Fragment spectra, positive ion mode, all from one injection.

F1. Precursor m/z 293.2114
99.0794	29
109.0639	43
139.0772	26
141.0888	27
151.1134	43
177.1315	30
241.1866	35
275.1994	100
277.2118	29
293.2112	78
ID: Mass differences fit H2O to 275.1994. Composition C18H29O3+; not identified further. Some main peaks are unassigned, so the spectrum may be mixed. RT 5.0 min.

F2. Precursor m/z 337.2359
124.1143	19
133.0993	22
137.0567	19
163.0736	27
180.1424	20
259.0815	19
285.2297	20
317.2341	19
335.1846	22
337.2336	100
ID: Best ion formula, uncertain: C18H34NaO4+. RT 5.1 min.

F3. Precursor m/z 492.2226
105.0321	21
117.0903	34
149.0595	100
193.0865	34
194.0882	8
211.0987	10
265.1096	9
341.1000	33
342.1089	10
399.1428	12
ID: Ion C25H34NO9+, likely [M+NH4]+ of C25H30O9; structure open. A better scan would help confirm this. (p = 0.85). RT 5.2 min.

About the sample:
Organism or sample type: Homo sapiens
Acquired on: maXis
Preparation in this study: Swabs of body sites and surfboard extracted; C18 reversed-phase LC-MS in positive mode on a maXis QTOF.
Material: skin swab: Eye
Method: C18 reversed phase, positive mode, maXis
Project: Surferbiome Ireland
Keywords: surfer, american gut
